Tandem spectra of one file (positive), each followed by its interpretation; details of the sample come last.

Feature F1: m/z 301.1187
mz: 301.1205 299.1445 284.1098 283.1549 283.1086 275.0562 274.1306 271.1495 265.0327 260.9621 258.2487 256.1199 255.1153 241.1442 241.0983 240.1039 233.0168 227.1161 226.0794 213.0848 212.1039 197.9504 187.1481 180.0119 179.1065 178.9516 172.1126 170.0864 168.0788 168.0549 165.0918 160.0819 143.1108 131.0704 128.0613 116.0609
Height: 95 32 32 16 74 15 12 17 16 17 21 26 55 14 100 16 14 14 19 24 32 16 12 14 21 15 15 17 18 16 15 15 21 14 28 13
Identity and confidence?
Precursor loses H2O to 283.1086, C2H4O2 to 241.0983. Low-mass fragments fit 168.0549 C10H6N3+, 131.0704 C6H11O3+. No confident formula. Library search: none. Eluted at 207 s.

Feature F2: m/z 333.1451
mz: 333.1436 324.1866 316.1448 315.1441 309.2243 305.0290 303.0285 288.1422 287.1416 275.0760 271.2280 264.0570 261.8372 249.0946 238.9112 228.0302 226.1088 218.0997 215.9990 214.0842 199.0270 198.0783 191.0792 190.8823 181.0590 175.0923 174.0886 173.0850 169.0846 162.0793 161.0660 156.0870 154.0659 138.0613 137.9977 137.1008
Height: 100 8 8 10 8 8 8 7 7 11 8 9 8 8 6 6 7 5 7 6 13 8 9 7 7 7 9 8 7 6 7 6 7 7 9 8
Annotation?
Composition C17H21N2O5+; not identified further. A better scan would help confirm this. Eluted at 209 s.

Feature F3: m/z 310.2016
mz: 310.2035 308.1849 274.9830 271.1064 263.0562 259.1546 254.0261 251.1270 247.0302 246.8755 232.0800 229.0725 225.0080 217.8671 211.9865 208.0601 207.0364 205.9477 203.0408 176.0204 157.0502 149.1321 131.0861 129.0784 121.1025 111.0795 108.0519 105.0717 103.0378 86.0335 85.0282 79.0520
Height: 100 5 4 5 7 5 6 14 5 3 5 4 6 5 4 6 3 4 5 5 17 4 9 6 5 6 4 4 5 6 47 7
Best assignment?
Precursor loses C3H9N to 251.1270. Low-mass fragments fit 149.1321 C11H17+, 85.0282 C4H5O2+. No confident formula. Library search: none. Eluted at 209 s.

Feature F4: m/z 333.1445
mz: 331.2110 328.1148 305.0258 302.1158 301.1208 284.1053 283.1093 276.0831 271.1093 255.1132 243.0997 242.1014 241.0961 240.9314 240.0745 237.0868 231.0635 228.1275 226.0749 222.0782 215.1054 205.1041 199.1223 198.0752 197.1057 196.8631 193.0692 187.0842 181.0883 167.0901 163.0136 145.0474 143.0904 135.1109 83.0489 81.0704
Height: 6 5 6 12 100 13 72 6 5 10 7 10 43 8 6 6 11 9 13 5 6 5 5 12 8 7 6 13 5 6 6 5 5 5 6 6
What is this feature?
Composition C17H21N2O5+; not identified further. A better scan would help confirm this. Eluted at 207 s.

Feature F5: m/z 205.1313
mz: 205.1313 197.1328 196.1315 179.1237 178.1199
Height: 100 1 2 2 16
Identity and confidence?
Best ion formula, uncertain: C10H18N2NaO+. (p = 0.84). Eluted at 187 s.
Peak assignments: 205.1313 = C10H18N2NaO+ (precursor) | 178.1199 = C9H17NNaO+ (HCN lost)

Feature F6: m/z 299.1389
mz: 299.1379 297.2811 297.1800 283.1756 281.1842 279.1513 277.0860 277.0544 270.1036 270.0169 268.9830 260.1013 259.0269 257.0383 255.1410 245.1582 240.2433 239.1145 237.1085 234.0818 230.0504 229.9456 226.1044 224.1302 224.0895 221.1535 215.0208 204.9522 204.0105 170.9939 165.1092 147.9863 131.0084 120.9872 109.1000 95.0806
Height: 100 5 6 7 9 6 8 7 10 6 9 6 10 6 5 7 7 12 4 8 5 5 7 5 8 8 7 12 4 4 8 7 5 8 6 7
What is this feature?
Best ion formula, uncertain: C17H19N2O3+. A better scan would help confirm this. Eluted at 213 s.

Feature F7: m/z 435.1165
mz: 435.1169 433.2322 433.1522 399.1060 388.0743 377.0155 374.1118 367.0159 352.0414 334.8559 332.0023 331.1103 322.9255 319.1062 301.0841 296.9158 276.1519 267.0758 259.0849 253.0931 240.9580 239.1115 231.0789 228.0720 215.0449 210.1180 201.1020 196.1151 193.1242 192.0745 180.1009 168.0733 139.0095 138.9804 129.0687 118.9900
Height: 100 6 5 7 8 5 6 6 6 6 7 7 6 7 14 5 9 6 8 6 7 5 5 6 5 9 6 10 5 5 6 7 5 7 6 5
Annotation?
Composition C21H20N2NaO7+; not identified further. Another ion of the same compound would help confirm this. Eluted at 199 s.

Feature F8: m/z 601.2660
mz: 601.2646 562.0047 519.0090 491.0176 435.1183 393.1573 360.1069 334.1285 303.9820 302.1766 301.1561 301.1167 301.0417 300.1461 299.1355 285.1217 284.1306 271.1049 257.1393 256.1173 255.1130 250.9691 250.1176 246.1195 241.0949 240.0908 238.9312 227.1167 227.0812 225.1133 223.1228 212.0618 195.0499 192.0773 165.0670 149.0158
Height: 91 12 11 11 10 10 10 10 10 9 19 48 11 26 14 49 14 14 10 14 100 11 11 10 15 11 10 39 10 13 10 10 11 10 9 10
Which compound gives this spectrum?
Best ion formula, uncertain: C33H37N4O7+. Likely class: Tetrapyrroles and derivatives. (p = 0.88). Eluted at 198 s.
Peak assignments: 601.2646 = C33H37N4O7+ (precursor) | 435.1183 = C23H19N2O7+ | 393.1573 = C23H23NO5+• | 360.1069 = C18H18NO7+ | 334.1285 = C17H20NO6+ | 301.1561 = C20H19N3+• | 301.1167 = C16H17N2O4+ | 300.1461 = C17H20N2O3+• | 285.1217 = C16H17N2O3+ | 284.1306 = C20H16N2+• | 271.1049 = C12H17NO6+• | 257.1393 = C14H17N4O+ | 255.1130 = C15H15N2O2+ | 250.1176 = C12H16N3O3+ | 241.0949 = C11H15NO5+• | 227.1167 = C14H15N2O+ | 227.0812 = C13H11N2O2+ | 225.1133 = C13H13N4+ | 223.1228 = C15H15N2+ | 195.0499 = C6H11O7+ | 192.0773 = C9H10N3O2+

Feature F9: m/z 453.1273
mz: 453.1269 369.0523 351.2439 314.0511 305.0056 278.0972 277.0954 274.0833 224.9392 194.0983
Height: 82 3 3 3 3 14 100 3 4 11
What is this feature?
[M+Na]+ of C21H22N2O8; probably NC(=O)N1c2ccccc2CC(OC2OC(C(=O)O)C(O)C(O)C2O)c2ccccc21 or a near isomer. Likely class: Benzazepines. Another ion of the same compound would help confirm this. (p = 0.70). Eluted at 191 s.
Peak assignments: 453.1269 = C21H22N2NaO8+ (precursor) | 277.0954 = C15H14N2NaO2+

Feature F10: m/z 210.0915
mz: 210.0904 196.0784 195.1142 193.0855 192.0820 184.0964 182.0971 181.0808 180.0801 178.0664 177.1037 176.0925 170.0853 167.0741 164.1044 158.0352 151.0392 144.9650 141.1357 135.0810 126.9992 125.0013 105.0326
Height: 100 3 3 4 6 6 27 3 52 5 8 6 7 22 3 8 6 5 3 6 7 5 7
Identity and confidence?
Best ion formula, uncertain: C14H12NO+. Eluted at 197 s.

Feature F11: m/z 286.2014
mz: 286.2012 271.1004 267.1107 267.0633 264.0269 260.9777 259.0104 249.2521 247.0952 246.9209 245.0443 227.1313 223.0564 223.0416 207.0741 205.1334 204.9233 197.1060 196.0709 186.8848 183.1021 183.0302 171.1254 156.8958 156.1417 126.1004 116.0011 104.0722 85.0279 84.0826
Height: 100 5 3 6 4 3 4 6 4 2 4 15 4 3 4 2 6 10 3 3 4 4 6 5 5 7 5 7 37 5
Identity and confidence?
Best ion formula, uncertain: C15H28NO4+. Eluted at 186 s.

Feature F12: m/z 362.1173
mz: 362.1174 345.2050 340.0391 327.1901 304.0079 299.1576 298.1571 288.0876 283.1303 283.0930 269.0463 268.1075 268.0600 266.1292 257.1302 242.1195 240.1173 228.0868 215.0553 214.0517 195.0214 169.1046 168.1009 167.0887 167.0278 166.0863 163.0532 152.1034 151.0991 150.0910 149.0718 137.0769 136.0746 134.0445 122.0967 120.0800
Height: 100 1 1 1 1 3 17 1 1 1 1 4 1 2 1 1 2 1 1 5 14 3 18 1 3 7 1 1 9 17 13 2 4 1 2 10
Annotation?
[M+H]+ of C17H19N3O4S; best candidate, uncertain: Omeprazole sulfone, COc1ccc2nc(S(=O)(=O)Cc3ncc(C)c(OC)c3C)[nH]c2c1. Likely class: Benzimidazoles. (p = 0.67). Eluted at 204 s.
Peak assignments: 362.1174 = C17H20N3O4S+ (precursor) | 268.1075 = C15H14N3O2+ (C2H6O2S lost) | 268.0600 = C15H10NO4+ (C2H10N2S lost) | 266.1292 = C16H16N3O+ (CH4O3S lost) | 195.0214 = C8H7N2O2S+ | 168.1009 = C9H14NO2+ | 167.0278 = C7H7N2OS+ | 166.0863 = C9H12NO2+ | 151.0991 = C9H13NO+• | 150.0910 = C9H12NO+ | 136.0746 = C8H10NO+ | 134.0445 = C4H8NO4+ | 122.0967 = C8H12N+ | 120.0800 = C8H10N+
Ranked candidates for C17H19N3O4S [M+H]+: Omeprazole sulfone, COc1ccc2nc(S(=O)(=O)Cc3ncc(C)c(OC)c3C)[nH]c2c1 67% | other 33%

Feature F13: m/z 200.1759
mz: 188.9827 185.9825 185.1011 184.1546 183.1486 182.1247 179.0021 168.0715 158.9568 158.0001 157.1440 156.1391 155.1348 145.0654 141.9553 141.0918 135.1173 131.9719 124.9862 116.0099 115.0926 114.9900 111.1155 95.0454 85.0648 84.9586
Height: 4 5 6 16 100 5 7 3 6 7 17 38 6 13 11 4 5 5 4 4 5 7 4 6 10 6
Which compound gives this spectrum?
Ion C10H22N3O+, likely [M+H]+ of C10H21N3O; structure open. A better scan would help confirm this. (p = 0.75). Eluted at 186 s.
Peak assignments: 183.1486 = C10H19N2O+ (NH3 lost) | 85.0648 = C5H9O+

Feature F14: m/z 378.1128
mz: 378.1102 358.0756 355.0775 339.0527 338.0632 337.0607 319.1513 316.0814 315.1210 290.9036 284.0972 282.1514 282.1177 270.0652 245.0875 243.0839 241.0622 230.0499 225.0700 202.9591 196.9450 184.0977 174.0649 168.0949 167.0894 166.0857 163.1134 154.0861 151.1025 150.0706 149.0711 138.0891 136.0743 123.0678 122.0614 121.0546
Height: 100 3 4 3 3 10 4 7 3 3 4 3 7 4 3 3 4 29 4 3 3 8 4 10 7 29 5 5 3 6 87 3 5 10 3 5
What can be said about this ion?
Best ion formula, uncertain: C17H20N3O5S+. (p = 0.53). Eluted at 200 s.
Peak assignments: 378.1102 = C17H20N3O5S+ (precursor) | 230.0499 = C12H10N2OS+• | 166.0857 = C9H12NO2+ | 154.0861 = C8H12NO2+ | 149.0711 = C8H9N2O+ | 123.0678 = C7H9NO+•
Ranked candidates for C17H19N3O5S [M+H]+: COc1ccc2nc(S(=O)(=O)Cc3ncc(CO)c(OC)c3C)[nH]c2c1 12% | other 88%

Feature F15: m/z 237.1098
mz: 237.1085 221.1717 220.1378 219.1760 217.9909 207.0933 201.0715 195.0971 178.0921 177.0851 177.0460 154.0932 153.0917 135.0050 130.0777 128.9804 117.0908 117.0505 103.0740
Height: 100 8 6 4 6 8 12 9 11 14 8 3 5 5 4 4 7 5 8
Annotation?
Best ion formula, uncertain: C11H18NaO4+. A better scan would help confirm this. Eluted at 211 s.

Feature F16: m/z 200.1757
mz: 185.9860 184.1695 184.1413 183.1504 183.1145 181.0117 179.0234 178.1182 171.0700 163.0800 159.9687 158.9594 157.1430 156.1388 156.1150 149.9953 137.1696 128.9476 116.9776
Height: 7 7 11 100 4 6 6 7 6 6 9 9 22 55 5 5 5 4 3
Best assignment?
Composition C10H22N3O+; not identified further. A better scan would help confirm this. Eluted at 187 s.

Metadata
Species: Homo sapiens
Instrument: maXis 4G
Study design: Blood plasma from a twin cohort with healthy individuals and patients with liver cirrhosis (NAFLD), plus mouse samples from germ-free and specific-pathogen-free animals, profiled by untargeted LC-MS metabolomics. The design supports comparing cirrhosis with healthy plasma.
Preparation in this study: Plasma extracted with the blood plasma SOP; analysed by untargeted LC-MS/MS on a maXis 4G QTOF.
Clinical group: liver cirrhosis
Material: blood plasma
Title: Nobel twin study blood plasma
Tags: blood, serum, twins, NAFLD, Cirrhosis
